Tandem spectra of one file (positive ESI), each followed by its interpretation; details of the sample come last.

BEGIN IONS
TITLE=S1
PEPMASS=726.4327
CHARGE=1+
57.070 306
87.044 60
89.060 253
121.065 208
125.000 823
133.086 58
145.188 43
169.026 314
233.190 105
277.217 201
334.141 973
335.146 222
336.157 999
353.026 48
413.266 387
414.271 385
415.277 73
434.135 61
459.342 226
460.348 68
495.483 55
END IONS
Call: Fragments with one fitting formula: 133.086 C6H13O3+, 121.065 C8H9O+, 89.060 C4H9O2+, 87.044 C4H7O2+, 57.070 C4H9+. Often a marker: 89.060 (polyethylene glycol unit); isomers are possible. Eluted at 5.8 min.

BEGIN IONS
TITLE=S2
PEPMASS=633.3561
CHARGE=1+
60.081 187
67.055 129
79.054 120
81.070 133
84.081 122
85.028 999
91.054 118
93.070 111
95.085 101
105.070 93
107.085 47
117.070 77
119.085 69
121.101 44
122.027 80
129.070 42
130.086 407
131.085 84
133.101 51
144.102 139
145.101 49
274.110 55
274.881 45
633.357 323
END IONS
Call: Formula candidates: C34H53N2O7S+ (score 0.29, explains 100%). Fragments with one fitting formula: 144.102 C7H14NO2+, 133.101 C10H13+, 131.085 C10H11+, 130.086 C6H12NO2+, 119.085 C9H11+, 117.070 C9H9+, 105.070 C8H9+, 95.085 C7H11+, 93.070 C7H9+, 91.054 C7H7+, 85.028 C4H5O2+, 84.081 C5H10N+, 81.070 C6H9+, 79.054 C6H7+, 67.055 C5H7+, 60.081 C3H10N+. Often a marker: 85.028 (the acylcarnitine marker); isomers are possible. Eluted at 5.7 min.

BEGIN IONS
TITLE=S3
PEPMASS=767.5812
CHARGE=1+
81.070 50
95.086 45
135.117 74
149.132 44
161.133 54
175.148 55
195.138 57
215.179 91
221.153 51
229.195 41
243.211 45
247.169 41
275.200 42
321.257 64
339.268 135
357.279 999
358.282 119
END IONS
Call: [M+H]+ of C48H78O7; a weak lead is CC(CCC(=O)OC1CCC2(C)C(CCC3C2CC(O)C2(C)C(C(C)CCC(=O)O)CCC32)C1)C1CCC2C3CCC4CC(O)CCC4(C)C3CC(O)C12C or something close to it. Eluted at 5.7 min.
Assigned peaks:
357.279: C24H37O2+
339.268: C24H35O+
321.257: C24H33+
275.200: C18H27O2+
247.169: C16H23O2+
243.211: C18H27+
229.195: C17H25+
221.153: C14H21O2+
215.179: C16H23+
195.138: C12H19O2+
175.148: C13H19+
161.133: C12H17+
149.132: C11H17+
135.117: C10H15+
95.086: C7H11+
81.070: C6H9+

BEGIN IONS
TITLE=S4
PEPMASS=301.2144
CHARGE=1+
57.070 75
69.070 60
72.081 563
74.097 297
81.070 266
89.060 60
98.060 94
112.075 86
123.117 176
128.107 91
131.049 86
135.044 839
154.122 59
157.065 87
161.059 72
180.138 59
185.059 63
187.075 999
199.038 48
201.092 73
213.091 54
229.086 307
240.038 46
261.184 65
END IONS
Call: Best ion formula, uncertain: C18H30NaO2+. Another ion of the same compound would help confirm this. Some main peaks are unassigned, so the spectrum may be mixed. Eluted at 5.6 min.

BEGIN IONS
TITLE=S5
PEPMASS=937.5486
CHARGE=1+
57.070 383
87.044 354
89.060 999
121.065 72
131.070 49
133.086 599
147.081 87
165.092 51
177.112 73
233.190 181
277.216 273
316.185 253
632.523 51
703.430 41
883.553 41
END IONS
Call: Best ion formula, uncertain: C50H81O16+. Eluted at 6.1 min.
Assigned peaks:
277.216: C18H29O2+
233.190: C16H25O+
177.112: C8H17O4+
165.092: C10H13O2+
147.081: C10H11O+
133.086: C6H13O3+
131.070: C6H11O3+
121.065: C8H9O+
89.060: C4H9O2+
87.044: C4H7O2+
57.070: C4H9+

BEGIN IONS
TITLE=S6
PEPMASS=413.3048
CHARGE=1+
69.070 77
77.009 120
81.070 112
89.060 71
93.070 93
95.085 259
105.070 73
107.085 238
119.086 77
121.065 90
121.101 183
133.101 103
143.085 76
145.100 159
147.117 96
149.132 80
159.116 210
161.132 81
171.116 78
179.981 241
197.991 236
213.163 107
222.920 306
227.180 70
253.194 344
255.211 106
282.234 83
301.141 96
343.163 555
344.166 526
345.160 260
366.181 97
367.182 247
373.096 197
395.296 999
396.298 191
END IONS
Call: The ion is C27H41O3+. Eluted at 5.7 min.

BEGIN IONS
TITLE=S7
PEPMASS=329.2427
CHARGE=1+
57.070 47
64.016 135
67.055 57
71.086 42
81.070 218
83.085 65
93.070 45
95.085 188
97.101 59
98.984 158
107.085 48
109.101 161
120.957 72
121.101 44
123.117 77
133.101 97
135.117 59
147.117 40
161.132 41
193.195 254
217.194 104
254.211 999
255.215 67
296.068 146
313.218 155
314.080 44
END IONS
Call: Best ion formula, uncertain: C17H33N2O4+. Eluted at 5.6 min.
Chance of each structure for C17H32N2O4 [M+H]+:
CCCCCCCCCCCC(=O)N(C)CC(=O)NCC(=O)O (in silico) (14%)
something else (86%)
Assigned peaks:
254.211: C15H28NO2+ (C2H5NO2 lost)
217.194: C16H25+ (CH8N2O4 lost)
193.195: C14H25+ (C3H8N2O4 lost)
161.132: C12H17+ (C5H16N2O4 lost)
147.117: C11H15+ (C6H18N2O4 lost)
135.117: C10H15+ (C7H18N2O4 lost)
133.101: C10H13+ (C7H20N2O4 lost)
123.117: C9H15+
121.101: C9H13+
109.101: C8H13+
107.085: C8H11+
97.101: C7H13+
95.085: C7H11+
93.070: C7H9+
83.085: C6H11+
81.070: C6H9+
71.086: C5H11+
67.055: C5H7+
57.070: C4H9+

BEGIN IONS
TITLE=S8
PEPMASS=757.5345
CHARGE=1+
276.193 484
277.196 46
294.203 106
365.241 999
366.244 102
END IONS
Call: Formula candidates: C44H73N2O8+ (score 0.10, explains 95%). Eluted at 5.8 min.

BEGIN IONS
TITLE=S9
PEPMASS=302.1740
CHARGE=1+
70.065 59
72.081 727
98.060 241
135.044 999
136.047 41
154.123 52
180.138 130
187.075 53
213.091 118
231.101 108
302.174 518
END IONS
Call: Tentatively Piperamide-C7:1, O=C(CCCCC=Cc1ccc2c(c1)OCO2)N1CCCC1 (C18H23NO3, [M+H]+). Eluted at 5.5 min.
Chance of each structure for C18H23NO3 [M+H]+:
Piperamide-C7:1, O=C(CCCCC=Cc1ccc2c(c1)OCO2)N1CCCC1 (58%)
CC(=CCC(=O)N1CCCC1)CCc1ccc2c(c1)OCO2 (in silico) (3%)
something else (39%)
Assigned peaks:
302.174: C18H24NO3+ precursor
231.101: C14H15O3+ (C4H9N lost)
213.091: C14H13O2+ (C4H11NO lost)
187.075: C12H11O2+ (C6H13NO lost)
180.138: C11H18NO+ (C7H6O2 lost)
154.123: C9H16NO+ (C9H8O2 lost)
135.044: C8H7O2+ (C10H17NO lost)
98.060: C5H8NO+
72.081: C4H10N+
70.065: C4H8N+

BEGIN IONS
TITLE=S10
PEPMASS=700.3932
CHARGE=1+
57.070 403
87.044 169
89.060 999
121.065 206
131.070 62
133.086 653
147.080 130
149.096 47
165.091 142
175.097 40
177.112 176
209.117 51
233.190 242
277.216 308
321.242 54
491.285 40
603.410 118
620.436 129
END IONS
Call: C32H62NO13S+; most likely C32H58O13S as [M+NH4]+. No structure assigned. Eluted at 6.0 min.
Chance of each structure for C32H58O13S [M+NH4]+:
CC(C)(C)CC(C)(C)c1ccc(OCCOCCOCCOCCOCCOCCOCCOCCOCCOS(=O)(=O)O)cc1 (in silico) (12%)
CCCCCCCCc1cccc(OCCOCCOCCOCCOCCOCCOCCOCCOCCOS(=O)(=O)O)c1 (4%)
something else (84%)
Assigned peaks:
620.436: C32H62NO10+ (SO3 lost)
603.410: C32H59O10+ (H3NO3S lost)
491.285: C24H43O10+
321.242: C20H33O3+
277.216: C18H29O2+
233.190: C16H25O+
209.117: C12H17O3+
177.112: C8H17O4+
175.097: C8H15O4+
165.091: C10H13O2+
149.096: C10H13O+
147.080: C10H11O+
133.086: C6H13O3+
131.070: C6H11O3+
121.065: C8H9O+
89.060: C4H9O2+
87.044: C4H7O2+
57.070: C4H9+

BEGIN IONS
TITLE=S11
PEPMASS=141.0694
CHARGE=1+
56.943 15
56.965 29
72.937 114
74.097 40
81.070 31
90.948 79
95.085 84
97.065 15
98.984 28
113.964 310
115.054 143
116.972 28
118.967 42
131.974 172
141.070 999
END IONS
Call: Best ion formula, uncertain: C11H9+. Eluted at 5.8 min.

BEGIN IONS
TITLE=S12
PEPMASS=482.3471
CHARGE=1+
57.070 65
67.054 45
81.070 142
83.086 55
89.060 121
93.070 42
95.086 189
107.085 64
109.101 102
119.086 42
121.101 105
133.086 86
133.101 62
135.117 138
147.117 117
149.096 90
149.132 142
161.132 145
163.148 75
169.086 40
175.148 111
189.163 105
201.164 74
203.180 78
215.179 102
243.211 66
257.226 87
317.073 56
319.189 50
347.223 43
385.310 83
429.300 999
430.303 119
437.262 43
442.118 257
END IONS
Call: C27H48NO6+; most likely C27H44O6 as [M+NH4]+. No structure assigned. Likely class: Steroids and steroid derivatives. Eluted at 5.6 min.
Assigned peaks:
429.300: C27H41O4+ (2 H2O + NH3 lost)
385.310: C26H41O2+ (CH7NO4 lost)
257.226: C19H29+
243.211: C18H27+
215.179: C16H23+
203.180: C15H23+
201.164: C15H21+
189.163: C14H21+
175.148: C13H19+
169.086: C9H13O3+
163.148: C12H19+
161.132: C12H17+
149.132: C11H17+
149.096: C10H13O+
147.117: C11H15+
135.117: C10H15+
133.101: C10H13+
121.101: C9H13+
119.086: C9H11+
109.101: C8H13+
107.085: C8H11+
95.086: C7H11+
93.070: C7H9+
83.086: C6H11+
81.070: C6H9+
67.054: C5H7+
57.070: C4H9+

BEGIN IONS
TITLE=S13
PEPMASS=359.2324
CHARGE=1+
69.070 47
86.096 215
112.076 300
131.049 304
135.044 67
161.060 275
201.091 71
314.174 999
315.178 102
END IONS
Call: Formula candidates: C21H31N2O3+ (score 0.64, explains 92%). Top candidate: [M+H]+ of C21H30N2O3. Under C21H31N2O3+: main product ions: 314.174 C19H24NO3+, 201.091 C13H13O2+, 161.060 C10H9O2+, 135.044 C8H7O2+, 131.049 C9H7O+, 112.076 C6H10NO+, 86.096 C5H12N+, 69.070 C5H9+. Mass differences fit C2H7N to 314.174. Eluted at 5.8 min.

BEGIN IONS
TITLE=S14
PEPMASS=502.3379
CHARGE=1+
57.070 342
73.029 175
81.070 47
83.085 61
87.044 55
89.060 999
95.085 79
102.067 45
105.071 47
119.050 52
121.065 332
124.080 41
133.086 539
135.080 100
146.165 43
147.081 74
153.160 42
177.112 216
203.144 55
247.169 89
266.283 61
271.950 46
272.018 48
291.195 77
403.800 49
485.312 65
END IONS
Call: C26H48NO8+; most likely C26H44O8 as [M+NH4]+. No structure assigned. Eluted at 5.8 min.
Assigned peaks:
485.312: C26H45O8+ (NH3 lost)
247.169: C16H23O2+
203.144: C14H19O+
177.112: C8H17O4+
147.081: C10H11O+
135.080: C9H11O+
133.086: C6H13O3+
121.065: C8H9O+
119.050: C8H7O+
105.071: C8H9+
95.085: C7H11+
89.060: C4H9O2+
87.044: C4H7O2+
83.085: C6H11+
81.070: C6H9+
73.029: C3H5O2+
57.070: C4H9+

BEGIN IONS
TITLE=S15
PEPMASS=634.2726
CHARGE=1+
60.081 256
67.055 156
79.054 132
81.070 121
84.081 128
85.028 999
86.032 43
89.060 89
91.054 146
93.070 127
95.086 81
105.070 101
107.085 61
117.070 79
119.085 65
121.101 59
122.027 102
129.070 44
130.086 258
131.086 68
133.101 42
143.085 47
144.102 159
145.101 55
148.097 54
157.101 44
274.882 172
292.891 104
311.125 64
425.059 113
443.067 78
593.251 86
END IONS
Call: Fragments with one fitting formula: 148.097 C6H14NO3+, 145.101 C11H13+, 144.102 C7H14NO2+, 131.086 C10H11+, 130.086 C6H12NO2+, 121.101 C9H13+, 119.085 C9H11+, 117.070 C9H9+, 107.085 C8H11+, 105.070 C8H9+, 95.086 C7H11+, 93.070 C7H9+, 91.054 C7H7+, 89.060 C4H9O2+, 85.028 C4H5O2+, 84.081 C5H10N+, 81.070 C6H9+, 79.054 C6H7+, 67.055 C5H7+, 60.081 C3H10N+. Often a marker: 85.028 (the acylcarnitine marker); isomers are possible. Eluted at 5.6 min.

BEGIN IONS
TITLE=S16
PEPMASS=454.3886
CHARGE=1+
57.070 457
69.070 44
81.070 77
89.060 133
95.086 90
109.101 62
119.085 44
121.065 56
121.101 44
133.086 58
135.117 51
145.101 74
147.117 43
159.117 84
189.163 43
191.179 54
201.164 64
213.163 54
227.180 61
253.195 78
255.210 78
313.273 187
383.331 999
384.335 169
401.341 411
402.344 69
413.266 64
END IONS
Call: [M+NH4]+ of C27H48O4; probably 5beta-cholestane-3alpha,7alpha,12alpha,26-tetrol, CC(CO)CCCC(C)C1CCC2C3C(O)CC4CC(O)CCC4(C)C3CC(O)C12C or a near isomer. Eluted at 6.0 min.
Chance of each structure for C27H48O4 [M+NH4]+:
5beta-cholestane-3alpha,7alpha,12alpha,26-tetrol, CC(CO)CCCC(C)C1CCC2C3C(O)CC4CC(O)CCC4(C)C3CC(O)C12C (40%)
5beta-Cholestane-3alpha,7alpha,12alpha,23-tetrol, CC(C)CC(O)CC(C)C1CCC2C3C(O)CC4CC(O)CCC4(C)C3CC(O)C12C (5%)
Cholestane-3,7,12,25-tetrol, CC(CCCC(C)(C)O)C1CCC2C3C(O)CC4CC(O)CCC4(C)C3CC(O)C12C (4%)
5alpha-Cholestane-3alpha,7alpha,16alpha,26-tetrol, CC(CO)CCCC(C)C1C(O)CC2C3C(O)CC4CC(O)CCC4(C)C3CCC21C (4%)
5beta-cholestane-3alpha,7alpha,12alpha,24-tetrol, CC(C)C(O)CCC(C)C1CCC2C3C(O)CC4CC(O)CCC4(C)C3CC(O)C12C (3%)
something else (44%)
Assigned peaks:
401.341: C27H45O2+ (2 H2O + NH3 lost)
383.331: C27H43O+ (H9NO3 lost)
313.273: C19H37O3+ (C8H15NO lost)
227.180: C17H23+
213.163: C16H21+
201.164: C15H21+
191.179: C14H23+
189.163: C14H21+
159.117: C12H15+
147.117: C11H15+
145.101: C11H13+
135.117: C10H15+
121.101: C9H13+
121.065: C8H9O+
119.085: C9H11+
109.101: C8H13+
95.086: C7H11+
81.070: C6H9+
69.070: C5H9+
57.070: C4H9+

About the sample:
Sample origin: Homo sapiens
MS platform: Q Exactive
Sample metadata: material: stool; method: C18 RP UHPLC positive, Q Exactive; treatment: stored in buffer
Title: Neurogerm Core buffer-stored samples.
